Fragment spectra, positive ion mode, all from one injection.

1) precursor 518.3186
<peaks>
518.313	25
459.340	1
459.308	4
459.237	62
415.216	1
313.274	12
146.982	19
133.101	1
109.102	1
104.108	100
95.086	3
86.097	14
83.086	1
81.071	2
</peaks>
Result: By mass alone: 104.108 C5H14NO+, 86.097 C5H12N+. Eluted at 571 s.

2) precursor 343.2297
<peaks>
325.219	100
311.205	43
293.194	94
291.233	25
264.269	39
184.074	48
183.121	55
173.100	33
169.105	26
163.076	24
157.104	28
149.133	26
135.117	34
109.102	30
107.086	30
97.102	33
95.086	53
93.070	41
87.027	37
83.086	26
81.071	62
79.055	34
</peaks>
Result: Neutral losses: H2O to 325.219, CH4O to 311.205. By mass alone: 149.133 C11H17+, 135.117 C10H15+, 109.102 C8H13+, 107.086 C8H11+, 97.102 C7H13+, 95.086 C7H11+, 93.070 C7H9+, 83.086 C6H11+, 81.071 C6H9+, 79.055 C6H7+. Eluted at 577 s.

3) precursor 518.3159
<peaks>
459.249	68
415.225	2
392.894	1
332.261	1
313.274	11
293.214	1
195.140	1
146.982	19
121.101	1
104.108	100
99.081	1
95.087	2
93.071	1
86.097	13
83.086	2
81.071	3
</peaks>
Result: By mass alone: 104.108 C5H14NO+, 86.097 C5H12N+. Eluted at 571 s.

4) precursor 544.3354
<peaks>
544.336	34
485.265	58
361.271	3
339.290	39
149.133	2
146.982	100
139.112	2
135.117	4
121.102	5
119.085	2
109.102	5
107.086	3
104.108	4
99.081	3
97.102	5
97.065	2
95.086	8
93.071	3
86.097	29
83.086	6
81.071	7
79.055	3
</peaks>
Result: Likely the lipid LPC 18:1 (C26H52NO7P, [M+Na]+). Eluted at 565 s.
Assigned peaks: m/z 81.071 C6H9+; m/z 83.086 C6H11+; m/z 86.097 C5H12N+; m/z 95.086 C7H11+; m/z 97.102 C7H13+; m/z 104.108 C5H14NO+; m/z 109.102 C8H13+; m/z 121.102 C9H13+; m/z 146.982 C2H5NaO4P+; m/z 485.265 C23H43NaO7P+; m/z 544.336 C26H52NNaO7P+ precursor

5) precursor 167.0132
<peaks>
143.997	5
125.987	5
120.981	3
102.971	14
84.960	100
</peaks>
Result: Reads as inorganic or metal-containing ion. Eluted at 567 s.

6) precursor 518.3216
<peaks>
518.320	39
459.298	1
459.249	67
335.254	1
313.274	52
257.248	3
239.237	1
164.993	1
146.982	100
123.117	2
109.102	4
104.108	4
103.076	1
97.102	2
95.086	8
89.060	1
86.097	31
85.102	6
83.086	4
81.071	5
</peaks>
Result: Likely the lipid LPC 16:0 (C24H50NO7P, [M+Na]+). Eluted at 557 s.
Assigned peaks: m/z 81.071 C6H9+; m/z 83.086 C6H11+; m/z 85.102 C6H13+; m/z 86.097 C5H12N+; m/z 95.086 C7H11+; m/z 104.108 C5H14NO+; m/z 146.982 C2H5NaO4P+; m/z 313.274 C19H37O3+; m/z 459.249 C21H41NaO7P+; m/z 518.320 C24H50NNaO7P+ precursor

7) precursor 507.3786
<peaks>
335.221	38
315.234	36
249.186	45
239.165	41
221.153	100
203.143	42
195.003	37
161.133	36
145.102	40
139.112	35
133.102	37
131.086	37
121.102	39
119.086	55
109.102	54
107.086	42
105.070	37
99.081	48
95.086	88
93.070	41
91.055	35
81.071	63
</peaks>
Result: By mass alone: 161.133 C12H17+, 145.102 C11H13+, 133.102 C10H13+, 131.086 C10H11+, 121.102 C9H13+, 119.086 C9H11+, 109.102 C8H13+, 107.086 C8H11+, 105.070 C8H9+, 99.081 C6H11O+, 95.086 C7H11+, 93.070 C7H9+, 91.055 C7H7+, 81.071 C6H9+. Eluted at 560 s.

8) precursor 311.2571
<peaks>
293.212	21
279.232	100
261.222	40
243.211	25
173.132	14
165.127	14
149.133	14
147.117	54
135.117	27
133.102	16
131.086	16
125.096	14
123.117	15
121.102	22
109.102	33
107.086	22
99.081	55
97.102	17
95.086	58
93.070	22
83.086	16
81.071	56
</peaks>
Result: Tentatively the lipid FA 18:2;O methyl ester (C19H34O3, [M+H]+). Eluted at 577 s.
Assigned peaks: m/z 81.071 C6H9+; m/z 83.086 C6H11+; m/z 93.070 C7H9+; m/z 95.086 C7H11+; m/z 97.102 C7H13+; m/z 99.081 C6H11O+; m/z 107.086 C8H11+; m/z 109.102 C8H13+; m/z 121.102 C9H13+; m/z 123.117 C9H15+; m/z 125.096 C8H13O+; m/z 131.086 C10H11+; m/z 133.102 C10H13+; m/z 135.117 C10H15+; m/z 147.117 C11H15+; m/z 149.133 C11H17+; m/z 165.127 C11H17O+; m/z 243.211 C18H27+; m/z 261.222 C18H29O+; m/z 279.232 C18H31O2+

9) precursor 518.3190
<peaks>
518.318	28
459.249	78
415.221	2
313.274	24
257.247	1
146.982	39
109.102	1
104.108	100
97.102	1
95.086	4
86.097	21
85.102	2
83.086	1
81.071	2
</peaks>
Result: Likely the lipid LPC 16:0 (C24H50NO7P, [M+Na]+). Eluted at 560 s.
Assigned peaks: m/z 86.097 C5H12N+; m/z 104.108 C5H14NO+; m/z 146.982 C2H5NaO4P+; m/z 313.274 C19H37O3+; m/z 459.249 C21H41NaO7P+; m/z 518.318 C24H50NNaO7P+ precursor

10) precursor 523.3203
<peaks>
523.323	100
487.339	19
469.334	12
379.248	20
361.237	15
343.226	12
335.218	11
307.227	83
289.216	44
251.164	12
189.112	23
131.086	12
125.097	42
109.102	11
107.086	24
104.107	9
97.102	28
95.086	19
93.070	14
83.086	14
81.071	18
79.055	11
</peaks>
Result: By mass alone: 131.086 C10H11+, 125.097 C8H13O+, 109.102 C8H13+, 107.086 C8H11+, 104.107 C5H14NO+, 97.102 C7H13+, 95.086 C7H11+, 93.070 C7H9+, 83.086 C6H11+, 81.071 C6H9+, 79.055 C6H7+. Candidate ion formulas, none certain: C28H47N2O5S+ (88% of fragment height). Eluted at 552 s.

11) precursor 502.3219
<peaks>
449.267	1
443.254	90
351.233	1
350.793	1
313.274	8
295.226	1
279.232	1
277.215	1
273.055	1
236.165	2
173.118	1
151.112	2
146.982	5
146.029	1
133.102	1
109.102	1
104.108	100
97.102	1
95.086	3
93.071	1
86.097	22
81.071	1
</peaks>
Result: By mass alone: 104.108 C5H14NO+, 86.097 C5H12N+. Eluted at 575 s.

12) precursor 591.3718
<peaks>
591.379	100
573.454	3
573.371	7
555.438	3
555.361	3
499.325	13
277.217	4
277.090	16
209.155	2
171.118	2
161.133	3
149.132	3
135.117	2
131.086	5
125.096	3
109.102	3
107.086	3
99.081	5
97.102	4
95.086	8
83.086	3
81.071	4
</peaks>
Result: Candidate ion formulas, none certain: C34H55O6S+ (81% of fragment height). If C34H55O6S+: assigned ions: 499.325 C31H47O3S+, 277.217 C18H29O2+, 277.090 C15H17O3S+, 209.155 C13H21O2+, 171.118 C13H15+, 161.133 C12H17+, 149.132 C11H17+, 135.117 C10H15+, 131.086 C10H11+, 125.096 C8H13O+, 109.102 C8H13+, 107.086 C8H11+, 99.081 C6H11O+, 97.102 C7H13+, 95.086 C7H11+, 83.086 C6H11+, 81.071 C6H9+. Eluted at 558 s.

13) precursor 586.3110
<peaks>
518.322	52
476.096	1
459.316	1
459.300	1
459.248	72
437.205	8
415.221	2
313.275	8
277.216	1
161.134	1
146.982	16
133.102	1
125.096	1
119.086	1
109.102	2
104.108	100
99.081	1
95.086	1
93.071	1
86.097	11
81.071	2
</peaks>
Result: By mass alone: 104.108 C5H14NO+, 86.097 C5H12N+. Eluted at 565 s.

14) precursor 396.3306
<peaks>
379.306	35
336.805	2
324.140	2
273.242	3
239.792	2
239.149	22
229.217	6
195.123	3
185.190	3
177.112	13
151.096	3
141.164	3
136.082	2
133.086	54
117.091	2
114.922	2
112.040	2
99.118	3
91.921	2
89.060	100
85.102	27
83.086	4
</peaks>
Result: [M+NH4]+ of C20H42O6; a weak lead is 2-[2-[2-[2-(2-decoxyethoxy)ethoxy]ethoxy]ethoxy]ethanol, CCCCCCCCCCOCCOCCOCCOCCOCCO or something close to it. Likely class: Organooxygen compounds. Eluted at 569 s.
Chance of each structure for C20H42O6 [M+NH4]+: 2-[2-[2-[2-(2-decoxyethoxy)ethoxy]ethoxy]ethoxy]ethanol, CCCCCCCCCCOCCOCCOCCOCCOCCO: 0.51; CCCCC(C)CCCCOCCOCCOCCOCCOCCO: 0.06; CCCCCCC(C)CCOCCOCCOCCOCCOCCO: 0.05; CC(C)CCCCCCCOCCOCCOCCOCCOCCO: 0.04; CCCCCC(C)CCCOCCOCCOCCOCCOCCO: 0.04; none of these: 0.30
Assigned peaks: m/z 85.102 C6H13+; m/z 89.060 C4H9O2+; m/z 133.086 C6H13O3+; m/z 177.112 C8H17O4+; m/z 239.149 C10H23O6+; m/z 379.306 C20H43O6+

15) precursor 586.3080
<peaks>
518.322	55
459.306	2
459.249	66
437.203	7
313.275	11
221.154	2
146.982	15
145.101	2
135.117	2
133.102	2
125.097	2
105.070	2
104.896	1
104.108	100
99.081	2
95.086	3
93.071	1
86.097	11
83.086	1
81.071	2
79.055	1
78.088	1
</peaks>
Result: By mass alone: 104.108 C5H14NO+, 86.097 C5H12N+. Eluted at 566 s.

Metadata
Sample origin: Mus musculus
Instrument: Q Exactive
Material: feces
Health: healthy
Time: day 75
Method: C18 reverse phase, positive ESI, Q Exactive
Extract: methanol-water (4:1)
Treatment: iron-enriched diet (0.6% Fe)
Data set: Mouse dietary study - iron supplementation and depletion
